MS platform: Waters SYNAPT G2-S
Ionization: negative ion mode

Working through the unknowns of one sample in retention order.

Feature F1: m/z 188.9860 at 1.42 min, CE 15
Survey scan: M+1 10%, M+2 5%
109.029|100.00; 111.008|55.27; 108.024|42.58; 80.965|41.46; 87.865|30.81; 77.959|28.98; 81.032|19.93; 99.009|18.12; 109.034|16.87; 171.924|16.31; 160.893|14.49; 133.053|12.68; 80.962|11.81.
Best ion formula, uncertain: C6H5O5S-. Confidence 0.55.
Peak assignments: 80.965: HO3S- loss of C6H4O2; 99.009: C4H3O3- loss of C2H2O2S; 109.029: C6H5O2- loss of SO3; 111.008: C5H3O3- loss of CH2O2S
Structure candidates for C6H6O5S [M-H]-, most likely first: 0.17 Quinol sulfate, O=S(=O)(O)Oc1ccc(O)cc1; 0.06 Dobesilic acid, O=S(=O)(O)c1cc(O)ccc1O; 0.77 none of these

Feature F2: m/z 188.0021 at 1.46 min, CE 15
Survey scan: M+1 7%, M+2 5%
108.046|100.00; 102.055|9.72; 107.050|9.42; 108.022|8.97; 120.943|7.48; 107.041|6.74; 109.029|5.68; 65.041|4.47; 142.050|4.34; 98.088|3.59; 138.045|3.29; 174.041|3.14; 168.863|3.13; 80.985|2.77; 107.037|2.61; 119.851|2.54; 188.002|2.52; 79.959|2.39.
Ion C6H6NO4S-, likely [M-H]- of C6H7NO4S; structure open. A better scan would help confirm this. Confidence 0.92.
Peak assignments: 65.041: C5H5- loss of CHNO4S; 108.046: C6H6NO- loss of SO3; 109.029: C6H5O2- loss of HNO2S; 188.002: C6H6NO4S- precursor
Structure candidates for C6H7NO4S [M-H]-, most likely first: 0.13 2-aminophenol-4-sulfonic acid, Nc1cc(S(=O)(=O)O)ccc1O; 0.87 none of these

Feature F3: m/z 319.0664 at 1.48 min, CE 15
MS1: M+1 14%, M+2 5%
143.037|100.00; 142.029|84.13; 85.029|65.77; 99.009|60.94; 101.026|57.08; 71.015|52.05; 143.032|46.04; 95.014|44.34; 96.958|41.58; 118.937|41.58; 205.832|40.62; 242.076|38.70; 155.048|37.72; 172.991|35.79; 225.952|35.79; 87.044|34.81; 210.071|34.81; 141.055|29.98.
Best ion formula, uncertain: C12H15O10-. A better scan would help confirm this. Some main peaks are unassigned, so the spectrum may be mixed.

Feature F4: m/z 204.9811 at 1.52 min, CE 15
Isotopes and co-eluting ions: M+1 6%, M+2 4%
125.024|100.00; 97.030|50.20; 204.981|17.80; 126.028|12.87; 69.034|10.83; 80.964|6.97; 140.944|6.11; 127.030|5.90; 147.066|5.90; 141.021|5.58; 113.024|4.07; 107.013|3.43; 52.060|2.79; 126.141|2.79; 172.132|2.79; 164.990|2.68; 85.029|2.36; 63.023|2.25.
Best ion formula, uncertain: C6H5O6S-. Confidence 0.80.
Peak assignments: 69.034: C4H5O- loss of C2O5S; 80.964: HO3S- loss of C6H4O3; 97.030: C5H5O2- loss of CO4S; 113.024: C5H5O3- loss of CO3S; 125.024: C6H5O3- loss of SO3; 141.021: C6H5O4- loss of O2S; 204.981: C6H5O6S- precursor
Structure candidates for C6H6O6S [M-H]-, most likely first: 0.30 3-Hydroxy-2-methyl-4-pyrone sulfate, Cc1occc(=O)c1OS(=O)(=O)O; 0.70 none of these

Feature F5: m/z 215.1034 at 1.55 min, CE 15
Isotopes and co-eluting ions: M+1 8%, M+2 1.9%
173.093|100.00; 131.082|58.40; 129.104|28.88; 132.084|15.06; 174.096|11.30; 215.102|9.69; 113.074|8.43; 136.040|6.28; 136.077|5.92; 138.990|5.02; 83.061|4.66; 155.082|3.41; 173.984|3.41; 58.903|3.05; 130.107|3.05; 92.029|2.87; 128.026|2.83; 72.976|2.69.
[M-H]- of C9H16N2O4, probably 2,5-Bis(acetylamino)pentanoic acid, CC(=O)NCCCC(NC(C)=O)C(=O)O. Confidence 0.87.
Peak assignments: 83.061: C4H7N2- loss of C5H8O4; 129.104: C6H13N2O- loss of C3H2O3; 131.082: C5H11N2O2- loss of C4H4O2; 136.040: C7H6NO2- loss of C2H9NO2; 136.077: C8H10NO- loss of CH5NO3; 173.093: C7H13N2O3- loss of C2H2O; 215.102: C9H15N2O4- precursor
Structure candidates for C9H16N2O4 [M-H]-, most likely first: 0.87 2,5-Bis(acetylamino)pentanoic acid, CC(=O)NCCCC(NC(C)=O)C(=O)O; 0.13 none of these

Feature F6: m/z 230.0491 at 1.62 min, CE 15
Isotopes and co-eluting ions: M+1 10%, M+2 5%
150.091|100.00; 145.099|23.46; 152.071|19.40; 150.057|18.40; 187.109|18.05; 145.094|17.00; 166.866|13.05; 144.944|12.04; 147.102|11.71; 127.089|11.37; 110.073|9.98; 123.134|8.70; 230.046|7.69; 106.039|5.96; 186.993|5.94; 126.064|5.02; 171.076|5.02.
The ion is C9H12NO4S-. A better scan would help confirm this. Some main peaks are unassigned, so the spectrum may be mixed.

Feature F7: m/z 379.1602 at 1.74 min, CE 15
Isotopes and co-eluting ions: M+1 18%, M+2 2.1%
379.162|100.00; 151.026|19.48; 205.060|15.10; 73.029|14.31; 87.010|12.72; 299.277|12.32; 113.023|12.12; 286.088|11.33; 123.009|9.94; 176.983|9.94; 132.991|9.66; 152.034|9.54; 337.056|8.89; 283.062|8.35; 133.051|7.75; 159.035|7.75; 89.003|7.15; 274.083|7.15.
Best ion formula, uncertain: C16H27O10-.

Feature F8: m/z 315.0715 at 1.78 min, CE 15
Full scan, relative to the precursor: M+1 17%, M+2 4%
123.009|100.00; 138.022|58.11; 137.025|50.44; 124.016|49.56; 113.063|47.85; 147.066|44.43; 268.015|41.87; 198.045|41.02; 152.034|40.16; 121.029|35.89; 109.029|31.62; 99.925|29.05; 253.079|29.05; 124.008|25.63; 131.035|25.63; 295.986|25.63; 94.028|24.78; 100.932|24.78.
Best ion formula, uncertain: C13H15O9-. Some main peaks are unassigned, so the spectrum may be mixed.

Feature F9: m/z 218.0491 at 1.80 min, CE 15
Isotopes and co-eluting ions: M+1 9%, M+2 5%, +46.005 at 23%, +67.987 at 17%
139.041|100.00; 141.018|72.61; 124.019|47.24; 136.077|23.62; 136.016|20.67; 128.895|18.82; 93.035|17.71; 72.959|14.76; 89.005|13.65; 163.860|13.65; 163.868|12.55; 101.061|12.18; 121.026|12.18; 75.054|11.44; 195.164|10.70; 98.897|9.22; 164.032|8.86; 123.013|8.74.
Best ion formula, uncertain: C8H12NO4S-. Another ion of the same compound would help confirm this.

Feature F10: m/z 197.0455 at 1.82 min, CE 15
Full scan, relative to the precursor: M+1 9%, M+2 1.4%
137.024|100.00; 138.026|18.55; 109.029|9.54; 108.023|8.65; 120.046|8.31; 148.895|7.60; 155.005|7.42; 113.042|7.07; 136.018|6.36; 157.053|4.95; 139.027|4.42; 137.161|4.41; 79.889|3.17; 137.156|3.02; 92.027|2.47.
The ion is C9H9O5-. A better scan would help confirm this. Confidence 0.98.
Peak assignments: 109.029: C6H5O2- loss of C3H4O3; 137.024: C7H5O3- loss of C2H4O2

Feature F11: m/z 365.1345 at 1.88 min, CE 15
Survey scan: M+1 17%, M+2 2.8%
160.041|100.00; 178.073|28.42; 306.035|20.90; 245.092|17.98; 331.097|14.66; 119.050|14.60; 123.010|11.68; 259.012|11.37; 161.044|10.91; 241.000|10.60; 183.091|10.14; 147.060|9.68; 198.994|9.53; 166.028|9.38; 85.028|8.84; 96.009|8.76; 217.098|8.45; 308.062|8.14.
Likely Tryptophan 2-C-mannoside, NC(Cc1c(C2OC(CO)C(O)C(O)C2O)[nH]c2ccccc12)C(=O)O or a close isomer (C17H22N2O7, [M-H]-). A better scan would help confirm this. Confidence 0.70.
Peak assignments: 85.028: C4H5O2-; 96.009: C4H2NO2-; 119.050: C8H7O-; 160.041: C9H6NO2-; 178.073: C6H12NO5- loss of C11H9NO2; 183.091: C12H11N2- loss of C5H10O7; 217.098: C12H13N2O2- loss of C5H8O5; 245.092: C13H13N2O3- loss of C4H8O4
Structure candidates for C17H22N2O7 [M-H]-, most likely first: 0.07 Tryptophan 2-C-mannoside, NC(Cc1c(C2OC(CO)C(O)C(O)C2O)[nH]c2ccccc12)C(=O)O; 0.04 O=C(O)C1Cc2c([nH]c3ccccc23)C(C(O)C(O)C(O)C(O)CO)N1; 0.89 none of these

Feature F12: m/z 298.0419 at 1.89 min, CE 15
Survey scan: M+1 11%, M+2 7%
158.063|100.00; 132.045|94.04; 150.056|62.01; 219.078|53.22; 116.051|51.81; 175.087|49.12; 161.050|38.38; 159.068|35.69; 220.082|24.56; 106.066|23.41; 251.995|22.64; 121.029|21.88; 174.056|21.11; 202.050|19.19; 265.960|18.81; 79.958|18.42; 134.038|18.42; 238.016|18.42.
Ranked ion formulas (unconfirmed): C11H13N3O3PS- 0.17.

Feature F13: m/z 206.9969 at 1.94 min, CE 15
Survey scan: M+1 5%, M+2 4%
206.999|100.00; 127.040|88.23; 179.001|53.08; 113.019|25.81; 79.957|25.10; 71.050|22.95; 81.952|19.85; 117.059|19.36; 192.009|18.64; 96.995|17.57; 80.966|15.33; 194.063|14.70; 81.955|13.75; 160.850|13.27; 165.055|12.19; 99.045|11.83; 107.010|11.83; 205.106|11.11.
Best ion formula, uncertain: C6H7O6S-.

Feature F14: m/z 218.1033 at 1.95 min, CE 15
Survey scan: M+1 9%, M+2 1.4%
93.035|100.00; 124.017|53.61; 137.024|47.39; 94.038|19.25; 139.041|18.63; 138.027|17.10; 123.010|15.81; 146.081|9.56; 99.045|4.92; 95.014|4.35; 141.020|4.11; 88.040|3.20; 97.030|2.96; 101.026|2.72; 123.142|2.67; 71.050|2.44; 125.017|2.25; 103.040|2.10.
[M-H]- of C9H17NO5, probably pantothenic acid, CC(C)(CO)C(O)C(=O)NCCC(=O)O. Confidence 0.72.
Peak assignments: 93.035: C6H5O- loss of C3H11NO4; 95.014: C5H3O2- loss of C4H13NO3; 99.045: C5H7O2- loss of C4H9NO3; 137.024: C7H5O3- loss of C2H11NO2; 139.041: C7H7O3- loss of C2H9NO2; 141.020: C6H5O4- loss of C3H11NO; 146.081: C6H12NO3- loss of C3H4O2
Structure candidates for C9H17NO5 [M-H]-, most likely first: 0.72 pantothenic acid, CC(C)(CO)C(O)C(=O)NCCC(=O)O; 0.28 none of these

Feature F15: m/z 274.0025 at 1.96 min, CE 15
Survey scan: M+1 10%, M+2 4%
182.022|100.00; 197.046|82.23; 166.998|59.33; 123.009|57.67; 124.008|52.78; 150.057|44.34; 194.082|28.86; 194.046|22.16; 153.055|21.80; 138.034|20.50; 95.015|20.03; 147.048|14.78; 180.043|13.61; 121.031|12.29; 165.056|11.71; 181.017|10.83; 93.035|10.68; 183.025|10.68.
[M-H]- of C9H9NO7S; a weak lead is 4-Hydroxyhippuric acid sulfate, O=C(O)CNC(=O)c1cccc(OS(=O)(=O)O)c1 or something close to it. Confidence 0.66.
Peak assignments: 93.035: C6H5O- loss of C3H3NO6S; 95.015: C5H3O2- loss of C4H5NO5S; 121.031: C7H5O2- loss of C2H3NO5S; 150.057: C8H8NO2- loss of CO5S; 194.046: C9H8NO4- loss of SO3

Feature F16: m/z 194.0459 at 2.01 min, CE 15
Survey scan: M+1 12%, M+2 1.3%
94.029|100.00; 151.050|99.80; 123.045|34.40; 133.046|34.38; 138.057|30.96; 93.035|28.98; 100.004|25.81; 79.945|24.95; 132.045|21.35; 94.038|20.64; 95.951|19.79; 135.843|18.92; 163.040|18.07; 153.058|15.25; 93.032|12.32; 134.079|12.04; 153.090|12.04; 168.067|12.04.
The ion is C9H8NO4-. Another ion of the same compound would help confirm this. Some main peaks are unassigned, so the spectrum may be mixed.

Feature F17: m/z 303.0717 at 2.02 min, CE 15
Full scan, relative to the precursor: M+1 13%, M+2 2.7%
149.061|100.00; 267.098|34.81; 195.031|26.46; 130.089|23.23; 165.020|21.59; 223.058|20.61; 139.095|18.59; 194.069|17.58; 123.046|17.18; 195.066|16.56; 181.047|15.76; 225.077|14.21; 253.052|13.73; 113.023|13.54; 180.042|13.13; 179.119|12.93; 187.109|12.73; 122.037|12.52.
Best ion formula, uncertain: C12H15O9-. A better scan would help confirm this. Confidence 0.75.
Peak assignments: 123.046: C7H7O2- loss of C5H8O7; 149.061: C9H9O2- loss of C3H6O7; 165.020: C8H5O4- loss of C4H10O5; 195.031: C9H7O5- loss of C3H8O4; 195.066: C10H11O4- loss of C2H4O5; 225.077: C11H13O5- loss of CH2O4

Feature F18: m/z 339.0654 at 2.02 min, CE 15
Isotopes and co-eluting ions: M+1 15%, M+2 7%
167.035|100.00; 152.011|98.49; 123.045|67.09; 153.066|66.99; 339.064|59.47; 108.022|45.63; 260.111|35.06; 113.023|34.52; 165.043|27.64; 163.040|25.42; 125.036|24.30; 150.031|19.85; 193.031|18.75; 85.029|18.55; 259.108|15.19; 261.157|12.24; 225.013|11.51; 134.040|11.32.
Neutral losses: SO3 to 259.108. Ranked ion formulas (unconfirmed): C14H15N2O6S- 0.64. If right, neutral C14H16N2O6S, [M-H]-. If C14H15N2O6S-: peaks explained: 259.108 C14H15N2O3-, 167.035 C8H7O4-, 163.040 C9H7O3-, 153.066 C7H9N2O2-, 125.036 C5H5N2O2-, 123.045 C7H7O2-, 113.023 C5H5O3-, 85.029 C4H5O2-.

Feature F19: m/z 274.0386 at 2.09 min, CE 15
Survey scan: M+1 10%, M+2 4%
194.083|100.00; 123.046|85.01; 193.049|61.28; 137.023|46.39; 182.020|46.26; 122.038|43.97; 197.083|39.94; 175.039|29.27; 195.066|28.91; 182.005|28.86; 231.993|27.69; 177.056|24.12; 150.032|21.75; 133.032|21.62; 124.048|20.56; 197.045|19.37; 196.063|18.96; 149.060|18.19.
Best ion formula, uncertain: C10H12NO6S-. Confidence 0.57.
Peak assignments: 123.046: C7H7O2- loss of C3H5NO4S; 137.023: C7H5O3- loss of C3H7NO3S; 149.060: C9H9O2- loss of CH3NO4S; 175.039: C10H7O3- loss of H5NO3S; 177.056: C10H9O3- loss of H3NO3S; 193.049: C10H9O4- loss of H3NO2S; 194.083: C10H12NO3- loss of SO3; 195.066: C10H11O4- loss of HNO2S; 196.063: C9H10NO4- loss of CH2O2S; 197.045: C9H9O5- loss of CH3NOS; 231.993: C7H6NO6S- loss of C3H6

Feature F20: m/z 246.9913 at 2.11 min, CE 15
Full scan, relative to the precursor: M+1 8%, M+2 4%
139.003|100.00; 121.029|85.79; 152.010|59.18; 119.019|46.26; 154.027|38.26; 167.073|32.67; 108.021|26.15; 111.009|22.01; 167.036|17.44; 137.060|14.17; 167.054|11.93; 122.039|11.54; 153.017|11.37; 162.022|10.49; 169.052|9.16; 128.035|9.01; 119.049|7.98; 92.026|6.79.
Best ion formula, uncertain: C8H7O7S-. Confidence 0.58.
Peak assignments: 111.009: C5H3O3- loss of C3H4O4S; 121.029: C7H5O2- loss of CH2O5S; 167.036: C8H7O4- loss of SO3
Structure candidates for C8H8O7S [M-H]-, most likely first: 0.10 vanillic acid sulfateacid lactone, COc1cc(C(=O)O)ccc1OS(=O)(=O)O; 0.06 4-methoxy-3-(sulfooxy)benzoic acid, COc1ccc(C(=O)O)cc1OS(=O)(=O)O; 0.84 none of these

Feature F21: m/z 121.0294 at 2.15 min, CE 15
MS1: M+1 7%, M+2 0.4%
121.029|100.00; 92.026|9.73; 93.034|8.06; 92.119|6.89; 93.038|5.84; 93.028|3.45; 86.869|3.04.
Ion C7H5O2-, likely [M-H]- of C7H6O2; structure open.

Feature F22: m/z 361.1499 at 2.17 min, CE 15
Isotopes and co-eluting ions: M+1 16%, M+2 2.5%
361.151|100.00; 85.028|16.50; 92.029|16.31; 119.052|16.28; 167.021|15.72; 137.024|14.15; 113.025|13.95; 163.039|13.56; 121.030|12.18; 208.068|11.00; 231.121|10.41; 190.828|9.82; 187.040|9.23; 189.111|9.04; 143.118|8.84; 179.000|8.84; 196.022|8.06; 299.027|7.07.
Best ion formula, uncertain: C16H25O9-.

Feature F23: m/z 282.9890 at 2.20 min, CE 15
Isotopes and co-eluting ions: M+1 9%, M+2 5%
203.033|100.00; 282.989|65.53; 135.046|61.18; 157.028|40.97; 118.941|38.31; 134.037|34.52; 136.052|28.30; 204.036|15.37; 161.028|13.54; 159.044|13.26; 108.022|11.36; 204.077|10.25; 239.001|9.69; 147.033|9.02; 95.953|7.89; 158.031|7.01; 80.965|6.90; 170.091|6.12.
Ion C9H8NaO7S-, likely [M+Na-2H]- of C9H10O7S; structure open. Another ion of the same compound would help confirm this. Confidence 0.78.
Peak assignments: 80.965: HO3S-; 135.046: C8H7O2- loss of CHNaO5S; 157.028: C8H6NaO2- loss of CH2O5S; 159.044: C8H8NaO2- loss of CO5S; 203.033: C9H8NaO4- loss of SO3; 239.001: C8H8NaO5S- loss of CO2; 282.989: C9H8NaO7S- precursor

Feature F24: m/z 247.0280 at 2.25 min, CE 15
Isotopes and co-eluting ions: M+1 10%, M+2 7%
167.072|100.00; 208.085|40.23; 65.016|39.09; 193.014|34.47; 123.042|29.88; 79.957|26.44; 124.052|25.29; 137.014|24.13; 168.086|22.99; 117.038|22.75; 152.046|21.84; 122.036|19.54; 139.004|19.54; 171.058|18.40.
Best ion formula, uncertain: C9H11O6S-. Confidence 0.69.
Peak assignments: 117.038: C5H9OS- loss of C4H2O5; 167.072: C9H11O3- loss of SO3; 193.014: C9H5O5- loss of H6OS
Structure candidates for C9H12O6S [M-H]-, most likely first: 0.07 Homovanillyl alcohol sulfate, COc1cc(CCO)ccc1OS(=O)(=O)O; 0.04 COCc1ccc(OS(=O)(=O)O)c(OC)c1 (in silico); 0.89 none of these

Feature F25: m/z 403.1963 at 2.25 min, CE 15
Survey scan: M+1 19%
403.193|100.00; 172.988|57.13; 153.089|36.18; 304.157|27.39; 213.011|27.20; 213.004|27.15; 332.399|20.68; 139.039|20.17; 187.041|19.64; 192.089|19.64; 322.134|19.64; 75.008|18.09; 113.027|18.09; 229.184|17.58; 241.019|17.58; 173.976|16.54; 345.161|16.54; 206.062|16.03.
Unknown.
